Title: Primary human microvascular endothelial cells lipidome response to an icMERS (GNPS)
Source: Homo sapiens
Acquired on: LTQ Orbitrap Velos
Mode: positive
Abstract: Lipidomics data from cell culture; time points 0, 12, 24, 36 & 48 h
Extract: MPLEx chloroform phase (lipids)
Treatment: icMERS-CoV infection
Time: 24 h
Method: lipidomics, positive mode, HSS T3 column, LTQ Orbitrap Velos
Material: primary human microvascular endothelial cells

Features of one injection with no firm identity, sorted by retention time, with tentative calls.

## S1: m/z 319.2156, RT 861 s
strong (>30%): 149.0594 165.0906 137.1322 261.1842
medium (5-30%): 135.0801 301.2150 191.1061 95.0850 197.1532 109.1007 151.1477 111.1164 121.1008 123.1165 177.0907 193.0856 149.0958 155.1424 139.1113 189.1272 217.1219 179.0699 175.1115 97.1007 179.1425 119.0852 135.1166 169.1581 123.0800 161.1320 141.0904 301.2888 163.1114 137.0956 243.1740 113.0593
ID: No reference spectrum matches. No formula scored well. Small ions: 169.1581 C11H21O+, 161.1320 C12H17+, 155.1424 C10H19O+, 151.1477 C11H19+, 141.0904 C8H13O2+, 139.1113 C9H15O+, 137.1322 C10H17+, 135.1166 C10H15+, 123.1165 C9H15+, 121.1008 C9H13+, 119.0852 C9H11+, 113.0593 C6H9O2+, 111.1164 C8H15+, 109.1007 C8H13+, 97.1007 C7H13+, 95.0850 C7H11+.

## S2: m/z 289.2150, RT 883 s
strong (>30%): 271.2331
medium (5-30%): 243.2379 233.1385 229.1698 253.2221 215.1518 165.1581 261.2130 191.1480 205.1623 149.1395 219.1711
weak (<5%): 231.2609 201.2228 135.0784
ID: The ion is C19H29O2+. This scan alone may not settle the call. Some main peaks are unassigned, so the spectrum may be mixed.

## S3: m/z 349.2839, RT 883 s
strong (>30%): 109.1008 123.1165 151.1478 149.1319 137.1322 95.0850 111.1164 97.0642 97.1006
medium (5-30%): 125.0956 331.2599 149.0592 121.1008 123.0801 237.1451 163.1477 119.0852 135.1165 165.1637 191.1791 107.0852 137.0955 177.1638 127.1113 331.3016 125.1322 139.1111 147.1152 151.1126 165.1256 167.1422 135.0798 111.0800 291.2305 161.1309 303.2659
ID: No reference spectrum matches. Formula candidates: C21H37N2O2+ 0.39. Small ions: 167.1422 C11H19O+, 165.1637 C12H21+, 163.1477 C12H19+, 151.1478 C11H19+, 149.1319 C11H17+, 139.1111 C9H15O+, 137.1322 C10H17+, 137.0955 C9H13O+, 135.1165 C10H15+, 135.0798 C9H11O+, 127.1113 C8H15O+, 125.1322 C9H17+, 125.0956 C8H13O+, 123.1165 C9H15+, 123.0801 C8H11O+, 121.1008 C9H13+, 119.0852 C9H11+, 111.1164 C8H15+, 111.0800 C7H11O+, 109.1008 C8H13+, 107.0852 C8H11+, 97.1006 C7H13+, 97.0642 C6H9O+, 95.0850 C7H11+.

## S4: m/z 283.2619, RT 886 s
strong (>30%): 283.2620 [C18H35O2+ (precursor)] 227.0828 123.1164 [C9H15+] 109.1007 [C8H13+] 95.0850 [C7H11+] 137.1319 [C10H17+] 121.1007 [C9H13+] 97.1006 [C7H13+] 151.1477 [C11H19+] 91.0536 [C7H7+] 135.1165 [C10H15+] 149.1319 [C11H17+]
medium (5-30%): 111.1163 [C8H15+] 163.1474 119.0849 [C9H11+] 177.1631 165.1631 [C12H21+] 161.0956 107.0850 [C8H11+] 191.1785 141.1269 [C9H17O+] 149.0593 139.1112 [C9H15O+] 247.2407 [C18H31+ (loss of 2 H2O)] 125.0962 [C8H13O+] 99.0800 [C6H11O+] 205.1944 [C15H25+ (loss of C3H10O2)] 119.0487 113.0955 [C7H13O+] 213.1266 93.0691 [C7H9+] 255.1378 265.2133 125.1318 [C9H17+] 265.1590 265.2518 [C18H33O+ (loss of H2O)]
ID: C18H35O2+; most likely C18H34O2 as [M+H]+. No structure assigned. (p = 0.75)

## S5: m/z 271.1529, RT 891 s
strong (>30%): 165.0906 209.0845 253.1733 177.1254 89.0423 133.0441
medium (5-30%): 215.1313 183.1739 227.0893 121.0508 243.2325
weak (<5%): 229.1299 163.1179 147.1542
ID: The ion is C14H23O5+. This scan alone may not settle the call. Some main peaks are unassigned, so the spectrum may be mixed.

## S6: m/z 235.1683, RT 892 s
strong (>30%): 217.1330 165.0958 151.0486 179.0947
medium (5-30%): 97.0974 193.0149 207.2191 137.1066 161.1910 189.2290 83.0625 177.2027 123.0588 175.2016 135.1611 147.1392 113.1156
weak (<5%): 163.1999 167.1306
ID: The ion is C15H23O2+. This scan alone may not settle the call. Some main peaks are unassigned, so the spectrum may be mixed.

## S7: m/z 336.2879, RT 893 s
strong (>30%): 319.2983 147.1165 [C11H15+] 301.2878 273.2199 [C19H29O+ (loss of C2H9NO)]
medium (5-30%): 109.1009 [C8H13+] 123.1166 [C9H15+] 95.0848 [C7H11+] 167.1425 [C11H19O+] 121.1012 [C9H13+] 97.1011 [C7H13+] 135.1168 [C10H15+] 149.1316 [C11H17+] 128.1068 111.1162 [C8H15+] 153.1271 [C10H17O+] 114.0912 137.1322 [C10H17+] 170.1541 [C10H20NO+] 189.1651 161.1321 [C12H17+] 142.1231 177.1629 [C13H21+] 318.2764 133.1003 [C10H13+] 255.2082 100.0757 163.1472 [C12H19+] 292.1643 245.2246 [C18H29+ (loss of C3H9NO2)] 107.0849 [C8H11+] 119.0844 [C9H11+] 178.8015 203.1802 240.0477 230.8480 122.1066
ID: The ion is C21H38NO2+. (p = 0.93)

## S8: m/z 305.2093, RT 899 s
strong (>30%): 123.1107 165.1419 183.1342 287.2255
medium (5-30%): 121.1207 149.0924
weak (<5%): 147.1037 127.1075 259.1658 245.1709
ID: The ion is C19H29O3+. This scan alone may not settle the call. Some main peaks are unassigned, so the spectrum may be mixed.

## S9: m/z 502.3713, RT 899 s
strong (>30%): 361.2723 103.0384 [C4H7O3+] 133.0855 165.0905 [C10H13O2+] 359.2050 [C18H31O7+] 291.2310 209.1165 [C12H17O3+] 121.0643 [C8H9O+]
medium (5-30%): 177.1116 247.2051 [C17H27O+] 373.1843 277.2152 485.3459 [C27H49O7+ (loss of NH3)] 203.1788 [C15H23+] 233.1892 [C16H25O+] 147.0801 [C10H11O+] 147.0648 [C6H11O4+] 269.2256 [C20H29+] 235.1167 [C10H19O6+] 335.2564 271.1527 [C14H23O5+] 315.1790 [C16H27O6+]
weak (<5%): 119.0851 [C9H11+] 129.0542 [C6H9O3+] 330.2779
ID: The ion is C27H52NO7+. (p = 0.95)

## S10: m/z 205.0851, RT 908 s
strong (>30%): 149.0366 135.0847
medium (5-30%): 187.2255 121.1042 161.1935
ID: Ion formula probably C12H13O3+. This scan alone may not settle the call. Some main peaks are unassigned, so the spectrum may be mixed.

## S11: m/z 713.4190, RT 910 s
strong (>30%): 216.1224 [C10H18NO4+] 713.4191 [C36H61N2O12+ (precursor)]
medium (5-30%): 298.2000 [C16H28NO4+] 499.2993 [C25H43N2O8+] 123.1164 [C9H15+]
weak (<5%): 242.1380 [C12H20NO4+] 159.0645 [C7H11O4+]
ID: Ion formula probably C36H61N2O12+. (p = 0.67)

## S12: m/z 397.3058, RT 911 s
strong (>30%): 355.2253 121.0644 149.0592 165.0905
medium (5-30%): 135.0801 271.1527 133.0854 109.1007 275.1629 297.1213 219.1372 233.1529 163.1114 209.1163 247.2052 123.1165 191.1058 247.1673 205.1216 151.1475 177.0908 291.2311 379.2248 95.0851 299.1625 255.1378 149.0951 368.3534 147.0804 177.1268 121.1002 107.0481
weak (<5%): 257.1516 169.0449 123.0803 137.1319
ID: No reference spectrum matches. No formula scored well. Small ions: 163.1114 C11H15O+, 151.1475 C11H19+, 135.0801 C9H11O+, 133.0854 C6H13O3+, 123.1165 C9H15+, 121.1002 C9H13+, 121.0644 C8H9O+, 109.1007 C8H13+, 95.0851 C7H11+. Possible markers: 133.0854 (polyethylene glycol unit).

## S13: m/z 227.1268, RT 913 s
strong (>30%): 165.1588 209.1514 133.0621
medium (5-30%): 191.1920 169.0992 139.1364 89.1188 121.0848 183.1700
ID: Ion formula probably C12H19O4+. This scan alone may not settle the call. Some main peaks are unassigned, so the spectrum may be mixed.

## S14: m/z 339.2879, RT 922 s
strong (>30%): 321.2779 [C21H37O2+ (loss of H2O)] 217.1218 283.1452
medium (5-30%): 109.1008 [C8H13+] 151.1477 [C11H19+] 303.2673 [C21H35O+ (loss of 2 H2O)] 339.2866 [C21H39O3+ (precursor)] 123.1165 [C9H15+] 149.1320 [C11H17+] 163.1477 [C12H19+] 191.1788 [C14H23+] 95.0849 [C7H11+] 293.2833 [C20H37O+ (loss of CH2O2)] 137.1321 [C10H17+] 149.0594 285.2568 [C21H33+ (loss of 3 H2O)] 275.2723 [C20H35+ (loss of CH2O2 + H2O)] 179.1426 [C12H19O+] 189.0902 111.0799 [C7H11O+]
weak (<5%): 111.1165 [C8H15+] 97.1006 [C7H13+] 121.1007 [C9H13+] 137.0959 [C9H13O+] 155.1063 [C9H15O2+]
ID: C21H39O3+; most likely C21H38O3 as [M+H]+. No structure assigned. (p = 0.72)

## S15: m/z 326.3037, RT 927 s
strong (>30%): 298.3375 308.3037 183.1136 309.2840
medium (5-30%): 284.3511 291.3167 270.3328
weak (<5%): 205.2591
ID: Ion formula probably C20H40NO2+. Some main peaks are unassigned, so the spectrum may be mixed.
